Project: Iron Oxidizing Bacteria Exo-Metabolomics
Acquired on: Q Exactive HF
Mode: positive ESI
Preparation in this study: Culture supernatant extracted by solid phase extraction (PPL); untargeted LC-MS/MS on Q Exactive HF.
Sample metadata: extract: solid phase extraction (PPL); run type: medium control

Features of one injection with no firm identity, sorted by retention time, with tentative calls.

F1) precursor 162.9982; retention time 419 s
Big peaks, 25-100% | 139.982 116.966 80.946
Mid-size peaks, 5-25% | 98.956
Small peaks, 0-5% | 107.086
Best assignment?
Likely inorganic or metal-containing ion.

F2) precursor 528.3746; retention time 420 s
Big peaks, 25-100% | 216.889 133.086 [C6H13O3+] 123.117 [C9H15+] 89.060 [C4H9O2+] 81.070 [C6H9+] 74.097 67.055 [C5H7+] 59.050 [C3H7O+]
Mid-size peaks, 5-25% | 375.275 303.334 181.158 177.112 [C8H17O4+] 163.149 [C12H19+] 117.091 [C6H13O2+] 87.044 [C4H7O2+] 83.086 [C6H11+] 73.066 [C4H9O+] 55.055 [C4H7+]
Small peaks, 0-5% | 141.128 [C9H17O+] 121.102 [C9H13+] 97.102 [C7H13+] 57.071 [C4H9+]
Annotation?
Ion formula probably C25H54NO10+. The call may need more than this one scan.

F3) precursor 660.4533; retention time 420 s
Big peaks, 25-100% | 133.086 [C6H13O3+] 89.060 [C4H9O2+] 81.070 [C6H9+] 67.055 [C5H7+]
Mid-size peaks, 5-25% | 177.112 [C8H17O4+] 123.117 [C9H15+] 117.091 [C6H13O2+] 102.068 87.045 [C4H7O2+] 74.097 73.065 [C4H9O+] 73.029 [C3H5O2+] 58.042
Small peaks, 0-5% | 536.941 519.676 378.301 95.085 85.065 83.086 80.055 57.071 55.055 [C4H7+]
What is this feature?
Ion formula probably C31H66NO13+.

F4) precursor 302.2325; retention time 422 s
Big peaks, 25-100% | 156.102 [C8H14NO2+] 128.107 [C7H14NO+]
Mid-size peaks, 5-25% | 212.164 [C12H22NO2+ (C4H10O2 lost)] 174.113 [C8H16NO3+] 72.045 [C3H6NO+] 69.070 [C5H9+]
Small peaks, 0-5% | 204.175 74.097
Annotation?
Ion C16H32NO4+, likely [M+H]+ of C16H31NO4; structure open.

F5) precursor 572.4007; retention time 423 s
Big peaks, 25-100% | 133.086 [C6H13O3+] 123.117 [C9H15+] 89.060 [C4H9O2+] 81.070 [C6H9+] 67.055 [C5H7+]
Mid-size peaks, 5-25% | 177.112 [C8H17O4+] 117.091 [C6H13O2+] 87.045 [C4H7O2+] 74.097 73.065 [C4H9O+] 57.070 [C4H9+] 55.055 [C4H7+]
Small peaks, 0-5% | 185.154 [C11H21O2+] 181.159 141.127 [C9H17O+] 97.102 95.086 85.065 [C5H9O+] 83.086 [C6H11+] 79.055 69.071 59.050
Identity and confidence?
Ion formula probably C27H58NO11+. The call may need more than this one scan.

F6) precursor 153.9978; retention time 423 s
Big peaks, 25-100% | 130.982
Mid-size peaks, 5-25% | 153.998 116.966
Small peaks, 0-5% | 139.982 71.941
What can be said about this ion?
Likely inorganic or metal-containing ion.

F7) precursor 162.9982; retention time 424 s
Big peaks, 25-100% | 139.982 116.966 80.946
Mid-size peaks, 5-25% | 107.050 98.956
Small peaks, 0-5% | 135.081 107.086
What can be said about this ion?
Likely inorganic or metal-containing ion.

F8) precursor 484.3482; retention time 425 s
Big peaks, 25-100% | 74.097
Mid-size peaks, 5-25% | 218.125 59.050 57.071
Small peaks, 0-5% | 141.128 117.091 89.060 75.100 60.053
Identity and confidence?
Candidate ion formulas, none certain: C23H50NO9+ (75% of fragment height). Under C23H50NO9+: fragment formulas: 59.050 C3H7O+, 57.071 C4H9+. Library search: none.

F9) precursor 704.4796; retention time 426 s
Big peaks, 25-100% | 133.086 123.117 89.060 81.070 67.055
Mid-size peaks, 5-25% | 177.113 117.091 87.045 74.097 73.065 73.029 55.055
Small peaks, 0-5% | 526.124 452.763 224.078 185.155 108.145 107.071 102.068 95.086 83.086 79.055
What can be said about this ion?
Candidate ion formulas, none certain: C33H70NO14+ (87% of fragment height). Under C33H70NO14+: peaks explained: 177.113 C8H17O4+, 133.086 C6H13O3+, 123.117 C9H15+, 117.091 C6H13O2+, 89.060 C4H9O2+, 87.045 C4H7O2+, 81.070 C6H9+, 73.065 C4H9O+, 73.029 C3H5O2+, 67.055 C5H7+, 55.055 C4H7+. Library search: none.

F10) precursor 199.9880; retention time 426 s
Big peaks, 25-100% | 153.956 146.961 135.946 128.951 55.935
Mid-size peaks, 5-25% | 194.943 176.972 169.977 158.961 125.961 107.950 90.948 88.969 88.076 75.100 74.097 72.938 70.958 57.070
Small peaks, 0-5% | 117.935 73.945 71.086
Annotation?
Likely inorganic or metal-containing ion.

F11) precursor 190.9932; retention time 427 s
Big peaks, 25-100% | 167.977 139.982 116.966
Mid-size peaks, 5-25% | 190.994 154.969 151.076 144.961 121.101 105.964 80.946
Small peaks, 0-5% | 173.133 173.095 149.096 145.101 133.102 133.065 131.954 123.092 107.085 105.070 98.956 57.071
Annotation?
Likely inorganic or metal-containing ion.

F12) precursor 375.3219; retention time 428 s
Big peaks, 25-100% | 174.113 [C8H16NO3+] 156.102 [C8H14NO2+] 128.107 [C7H14NO+] 74.097 [C4H12N+]
Mid-size peaks, 5-25% | 284.222 75.100 57.071 [C4H9+]
Small peaks, 0-5% | 210.831 133.937 113.060 97.857 72.045 69.989 69.070 66.972 56.901
Annotation?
Ion formula probably C20H43N2O4+. This ion alone may not settle the call.

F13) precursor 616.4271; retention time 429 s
Big peaks, 25-100% | 133.086 [C6H13O3+] 123.117 [C9H15+] 89.060 [C4H9O2+] 81.070 [C6H9+] 74.097 67.055 [C5H7+]
Mid-size peaks, 5-25% | 370.775 317.191 [C23H25O+] 177.112 [C8H17O4+] 117.091 [C6H13O2+] 87.044 [C4H7O2+] 85.065 [C5H9O+] 83.087 [C6H11+] 73.066 [C4H9O+] 73.029 [C3H5O2+] 57.071 [C4H9+] 55.055 [C4H7+]
Best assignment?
Ion formula probably C29H62NO12+. The call may need more than this one scan.

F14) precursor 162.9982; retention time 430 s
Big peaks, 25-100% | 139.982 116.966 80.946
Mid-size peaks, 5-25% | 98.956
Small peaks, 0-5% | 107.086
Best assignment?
Likely inorganic or metal-containing ion.

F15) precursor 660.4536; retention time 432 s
Big peaks, 25-100% | 133.086 [C6H13O3+] 123.117 [C9H15+] 89.060 [C4H9O2+] 81.070 [C6H9+] 74.097 67.055 [C5H7+]
Mid-size peaks, 5-25% | 303.327 177.113 [C8H17O4+] 117.091 [C6H13O2+] 87.045 [C4H7O2+] 73.065 [C4H9O+] 73.029 [C3H5O2+] 58.042
Small peaks, 0-5% | 542.561 444.943 431.174 431.108 102.068 85.065 83.086 [C6H11+] 80.055 57.071 [C4H9+]
Best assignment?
Ion formula probably C31H66NO13+.
